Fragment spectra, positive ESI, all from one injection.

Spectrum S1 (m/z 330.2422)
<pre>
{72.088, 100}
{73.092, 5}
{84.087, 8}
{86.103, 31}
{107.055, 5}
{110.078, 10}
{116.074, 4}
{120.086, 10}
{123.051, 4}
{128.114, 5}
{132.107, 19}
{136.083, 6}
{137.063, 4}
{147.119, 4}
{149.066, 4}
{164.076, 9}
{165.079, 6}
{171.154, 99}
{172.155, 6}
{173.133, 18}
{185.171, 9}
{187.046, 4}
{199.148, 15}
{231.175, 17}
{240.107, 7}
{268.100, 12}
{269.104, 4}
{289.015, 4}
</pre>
Ion formula probably C16H32N3O4+. Much of the strong signal is not assigned to this ion. Retention 3.2 min.

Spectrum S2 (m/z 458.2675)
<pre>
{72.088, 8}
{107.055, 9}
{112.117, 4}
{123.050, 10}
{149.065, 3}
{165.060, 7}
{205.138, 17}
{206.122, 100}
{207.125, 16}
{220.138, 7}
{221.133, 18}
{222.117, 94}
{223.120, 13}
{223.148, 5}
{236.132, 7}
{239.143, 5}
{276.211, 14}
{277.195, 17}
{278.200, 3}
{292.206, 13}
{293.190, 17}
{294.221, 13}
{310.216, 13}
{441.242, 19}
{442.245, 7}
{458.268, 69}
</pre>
C25H36N3O5+; most likely C25H35N3O5 as [M+H]+. No structure assigned. Likely class: Phenols. Confidence 0.96. Retention 3.2 min.
Fragment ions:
458.268: C25H36N3O5+ precursor
441.242: C25H33N2O5+
277.195: C21H25+
223.148: C17H19+
221.133: C17H17+

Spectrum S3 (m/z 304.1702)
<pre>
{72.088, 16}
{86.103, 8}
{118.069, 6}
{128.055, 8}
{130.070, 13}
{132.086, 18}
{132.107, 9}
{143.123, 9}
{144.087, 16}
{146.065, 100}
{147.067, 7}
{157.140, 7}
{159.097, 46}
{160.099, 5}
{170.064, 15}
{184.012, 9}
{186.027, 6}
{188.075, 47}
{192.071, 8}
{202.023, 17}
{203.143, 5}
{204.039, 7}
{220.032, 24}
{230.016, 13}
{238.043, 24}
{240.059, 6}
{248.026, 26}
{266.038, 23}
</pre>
Ion formula probably C16H22N3O3+. A better scan would help confirm this. Much of the strong signal is not assigned to this ion. Retention 3.1 min.

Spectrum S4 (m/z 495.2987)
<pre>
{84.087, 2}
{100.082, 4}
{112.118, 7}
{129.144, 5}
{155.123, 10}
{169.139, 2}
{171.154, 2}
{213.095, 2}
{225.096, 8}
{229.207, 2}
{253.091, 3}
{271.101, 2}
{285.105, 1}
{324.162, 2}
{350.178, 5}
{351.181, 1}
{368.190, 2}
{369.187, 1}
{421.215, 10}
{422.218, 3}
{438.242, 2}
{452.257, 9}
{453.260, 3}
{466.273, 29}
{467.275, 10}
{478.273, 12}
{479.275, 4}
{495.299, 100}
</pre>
C28H39N4O4+; most likely C28H38N4O4 as [M+H]+. No structure assigned. Likely class: Macrolactams. Confidence 0.77. Retention 3.2 min.
Ranked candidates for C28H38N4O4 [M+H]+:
O=C1CC2NCCCNCCCCN(CCCN1)C(=O)CCc1ccc(O)c(c1)Oc1ccc2cc1 (in silico) 0.17
something else 0.83
Fragment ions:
495.299: C28H39N4O4+ precursor
478.273: C28H36N3O4+
466.273: C27H36N3O4+
452.257: C26H34N3O4+
438.242: C25H32N3O4+
421.215: C25H29N2O4+
369.187: C26H25O2+
368.190: C22H26NO4+
350.178: C22H24NO3+
324.162: C20H22NO3+

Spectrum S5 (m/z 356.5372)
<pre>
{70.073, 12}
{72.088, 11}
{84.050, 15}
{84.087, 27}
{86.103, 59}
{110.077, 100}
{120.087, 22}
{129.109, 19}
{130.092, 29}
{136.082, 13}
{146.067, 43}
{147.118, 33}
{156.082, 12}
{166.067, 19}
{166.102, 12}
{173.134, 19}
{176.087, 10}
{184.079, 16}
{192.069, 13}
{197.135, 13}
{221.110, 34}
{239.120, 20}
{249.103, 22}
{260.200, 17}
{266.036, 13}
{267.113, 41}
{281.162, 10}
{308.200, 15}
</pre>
Fragments with one fitting formula: 156.082 C11H10N+, 147.118 C11H15+. Retention 3.0 min.

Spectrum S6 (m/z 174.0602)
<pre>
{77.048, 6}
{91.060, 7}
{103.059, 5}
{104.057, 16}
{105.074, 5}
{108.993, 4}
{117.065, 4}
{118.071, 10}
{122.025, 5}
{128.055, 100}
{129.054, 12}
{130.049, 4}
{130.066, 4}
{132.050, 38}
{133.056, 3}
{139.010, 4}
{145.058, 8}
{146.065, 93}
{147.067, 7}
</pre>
Ion formula probably C7H12NO2S+. Another ion of the same compound would help confirm this. Confidence 0.68. Retention 3.1 min.
Fragment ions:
146.065: C6H12NOS+
132.050: C5H10NOS+
128.055: C6H10NS+
103.059: C5H11S+

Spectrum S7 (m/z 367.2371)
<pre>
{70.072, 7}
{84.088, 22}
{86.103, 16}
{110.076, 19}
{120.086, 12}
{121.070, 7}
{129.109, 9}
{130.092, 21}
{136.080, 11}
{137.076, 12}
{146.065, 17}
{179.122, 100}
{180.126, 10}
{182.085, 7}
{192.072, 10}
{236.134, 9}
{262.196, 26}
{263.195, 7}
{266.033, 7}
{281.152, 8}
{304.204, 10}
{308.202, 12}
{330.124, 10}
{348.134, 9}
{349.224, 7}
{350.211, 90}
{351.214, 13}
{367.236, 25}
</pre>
Losses from the precursor: NH3 to 350.211. Retention 3.0 min.

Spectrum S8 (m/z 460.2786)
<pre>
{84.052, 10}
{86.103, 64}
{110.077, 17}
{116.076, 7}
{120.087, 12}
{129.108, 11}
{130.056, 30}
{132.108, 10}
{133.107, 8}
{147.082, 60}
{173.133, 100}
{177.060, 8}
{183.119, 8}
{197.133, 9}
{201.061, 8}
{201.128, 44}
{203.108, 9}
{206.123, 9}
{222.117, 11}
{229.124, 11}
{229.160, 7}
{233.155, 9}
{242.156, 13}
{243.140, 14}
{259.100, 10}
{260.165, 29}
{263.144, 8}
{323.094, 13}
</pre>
Ion formula probably C20H38N5O7+. Confidence 0.64. Retention 3.2 min.
Fragment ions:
243.140: C16H19O2+
242.156: C16H20NO+
233.155: C15H21O2+
229.160: C16H21O+
229.124: C15H17O2+
203.108: C13H15O2+
201.128: C14H17O+
201.061: C6H9N4O4+
197.133: C15H17+
183.119: C14H15+
173.133: C13H17+
147.082: C10H11O+

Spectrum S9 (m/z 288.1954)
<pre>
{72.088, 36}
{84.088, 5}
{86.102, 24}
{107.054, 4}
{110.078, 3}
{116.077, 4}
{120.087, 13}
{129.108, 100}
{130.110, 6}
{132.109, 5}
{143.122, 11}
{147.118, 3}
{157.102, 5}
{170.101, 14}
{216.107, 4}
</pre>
C13H26N3O4+; most likely C13H25N3O4 as [M+H]+. No structure assigned. Much of the strong signal is not assigned to this ion. Retention 3.0 min.

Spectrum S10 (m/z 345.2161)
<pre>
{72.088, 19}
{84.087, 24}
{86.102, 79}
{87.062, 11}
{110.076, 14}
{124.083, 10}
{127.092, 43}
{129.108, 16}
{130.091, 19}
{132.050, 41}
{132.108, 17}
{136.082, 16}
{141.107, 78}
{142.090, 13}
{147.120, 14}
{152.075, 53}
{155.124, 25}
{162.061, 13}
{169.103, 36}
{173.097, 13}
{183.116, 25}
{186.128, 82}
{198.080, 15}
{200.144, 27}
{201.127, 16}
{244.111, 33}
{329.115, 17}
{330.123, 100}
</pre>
Ion formula probably C15H29N4O5+. Much of the strong signal is not assigned to this ion. Retention 2.9 min.

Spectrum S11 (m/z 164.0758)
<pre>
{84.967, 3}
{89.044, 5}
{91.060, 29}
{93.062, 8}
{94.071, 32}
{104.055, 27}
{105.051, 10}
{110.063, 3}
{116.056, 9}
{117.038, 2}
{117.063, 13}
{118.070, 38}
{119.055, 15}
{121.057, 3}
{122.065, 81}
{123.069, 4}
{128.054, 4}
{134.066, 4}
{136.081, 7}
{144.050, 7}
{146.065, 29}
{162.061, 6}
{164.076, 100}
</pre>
Ion formula probably C6H14NO2S+. A better scan would help confirm this. Confidence 0.52. Retention 3.2 min.
Fragment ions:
164.076: C6H14NO2S+ precursor
146.065: C6H12NOS+
136.081: C5H14NOS+
128.054: C6H10NS+
122.065: C4H12NOS+
119.055: C5H11OS+
118.070: C5H12NS+

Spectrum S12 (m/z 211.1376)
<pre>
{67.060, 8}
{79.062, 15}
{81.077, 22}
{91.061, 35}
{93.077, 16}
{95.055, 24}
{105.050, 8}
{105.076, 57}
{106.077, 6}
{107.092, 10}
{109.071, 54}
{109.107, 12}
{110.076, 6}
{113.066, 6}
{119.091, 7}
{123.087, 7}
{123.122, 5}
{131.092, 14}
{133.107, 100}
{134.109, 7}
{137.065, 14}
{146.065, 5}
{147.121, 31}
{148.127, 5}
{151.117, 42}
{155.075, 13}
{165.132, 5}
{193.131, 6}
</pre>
Losses from the precursor: C4H8 to 155.075, C2H4O2 to 151.117, CH2O2 + H2O to 147.121. Retention 3.2 min.

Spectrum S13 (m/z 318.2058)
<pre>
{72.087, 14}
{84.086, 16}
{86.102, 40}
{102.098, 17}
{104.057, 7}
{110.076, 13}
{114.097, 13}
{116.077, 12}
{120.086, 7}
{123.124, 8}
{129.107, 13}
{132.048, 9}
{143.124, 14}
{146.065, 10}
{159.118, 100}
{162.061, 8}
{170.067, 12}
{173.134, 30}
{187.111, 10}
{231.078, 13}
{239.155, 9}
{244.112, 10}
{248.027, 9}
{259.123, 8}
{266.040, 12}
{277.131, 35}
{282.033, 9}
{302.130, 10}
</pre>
Ion formula probably C14H28N3O5+. A better scan would help confirm this. Much of the strong signal is not assigned to this ion. Retention 3.0 min.

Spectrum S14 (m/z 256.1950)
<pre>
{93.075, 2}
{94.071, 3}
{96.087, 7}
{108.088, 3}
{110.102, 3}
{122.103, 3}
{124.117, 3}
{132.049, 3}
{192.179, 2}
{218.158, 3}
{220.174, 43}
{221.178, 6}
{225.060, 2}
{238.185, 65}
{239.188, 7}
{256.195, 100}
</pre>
Losses from the precursor: H2O to 238.185, 2 H2O to 220.174. Retention 3.0 min.

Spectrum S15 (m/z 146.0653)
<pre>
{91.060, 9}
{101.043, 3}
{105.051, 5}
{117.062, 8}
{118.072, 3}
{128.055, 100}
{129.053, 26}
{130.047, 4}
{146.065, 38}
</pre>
Ion formula probably C6H12NOS+. A better scan would help confirm this. Confidence 0.70. Retention 3.0 min.
Fragment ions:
146.065: C6H12NOS+ precursor
128.055: C6H10NS+

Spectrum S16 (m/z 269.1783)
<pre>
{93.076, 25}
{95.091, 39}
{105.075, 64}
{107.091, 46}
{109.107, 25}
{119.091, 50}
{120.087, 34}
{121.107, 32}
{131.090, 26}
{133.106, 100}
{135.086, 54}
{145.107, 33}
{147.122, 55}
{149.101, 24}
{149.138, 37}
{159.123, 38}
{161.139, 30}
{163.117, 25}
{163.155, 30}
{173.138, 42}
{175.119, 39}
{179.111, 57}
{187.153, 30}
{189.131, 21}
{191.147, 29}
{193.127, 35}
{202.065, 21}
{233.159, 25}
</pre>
Ion formula probably C15H25O4+. A better scan would help confirm this. Much of the strong signal is not assigned to this ion. Retention 3.1 min.

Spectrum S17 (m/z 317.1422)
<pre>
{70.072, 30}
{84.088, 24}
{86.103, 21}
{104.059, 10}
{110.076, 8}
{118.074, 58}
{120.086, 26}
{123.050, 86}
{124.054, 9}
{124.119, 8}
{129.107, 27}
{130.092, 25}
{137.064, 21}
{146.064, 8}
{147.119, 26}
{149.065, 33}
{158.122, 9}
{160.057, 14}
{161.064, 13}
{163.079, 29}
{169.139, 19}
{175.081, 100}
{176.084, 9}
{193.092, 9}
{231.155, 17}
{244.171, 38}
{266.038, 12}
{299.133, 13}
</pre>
Ion formula probably C18H21O5+. A better scan would help confirm this. Much of the strong signal is not assigned to this ion. Retention 3.2 min.

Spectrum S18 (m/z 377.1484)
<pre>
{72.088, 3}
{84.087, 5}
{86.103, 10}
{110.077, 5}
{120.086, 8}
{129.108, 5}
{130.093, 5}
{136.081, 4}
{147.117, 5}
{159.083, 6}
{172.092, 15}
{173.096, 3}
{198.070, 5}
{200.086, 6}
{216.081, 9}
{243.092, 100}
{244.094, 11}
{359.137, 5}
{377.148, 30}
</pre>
[M+H]+ of C17H20N4O6; best candidate, uncertain: Riboflavin, Cc1cc2nc3c(=O)[nH]c(=O)nc-3n(CC(O)C(O)C(O)CO)c2cc1C. Likely class: Pteridines and derivatives. A better scan would help confirm this. Confidence 0.52. Retention 3.2 min.
Ranked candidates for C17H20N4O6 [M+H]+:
Riboflavin, Cc1cc2nc3c(=O)[nH]c(=O)nc-3n(CC(O)C(O)C(O)CO)c2cc1C 0.52
Cc1ccc2c(nc3c(=O)[nH]c(=O)nc-3n2CC(O)C(O)C(O)CO)c1C 0.09
something else 0.39
Fragment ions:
377.148: C17H21N4O6+ precursor
359.137: C17H19N4O5+
216.081: C16H10N+
147.117: C11H15+

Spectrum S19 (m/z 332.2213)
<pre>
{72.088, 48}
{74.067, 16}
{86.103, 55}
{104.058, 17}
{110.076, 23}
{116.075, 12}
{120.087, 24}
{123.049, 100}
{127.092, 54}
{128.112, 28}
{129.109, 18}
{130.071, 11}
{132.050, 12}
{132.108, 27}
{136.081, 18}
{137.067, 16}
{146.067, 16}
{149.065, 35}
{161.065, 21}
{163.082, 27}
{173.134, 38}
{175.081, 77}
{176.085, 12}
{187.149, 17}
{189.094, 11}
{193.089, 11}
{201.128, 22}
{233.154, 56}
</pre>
Ion formula probably C15H30N3O5+. A better scan would help confirm this. Much of the strong signal is not assigned to this ion. Retention 3.1 min.

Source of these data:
Species: Mus musculus
Acquired on: impact
Material: feces
Extract: 50% methanol
Time: day 28 post-infection
Latitude and longitude as deposited: 32.84 N, 117.26 W
Infection phase: post
Health: Chagas disease (infected)
Treatment: Trypanosoma cruzi infection (CL+Luc)
Method: LC-MS C18 positive ESI, maXis Impact
Tags: Chagas, fecal, Trypanosoma cruzi
Repository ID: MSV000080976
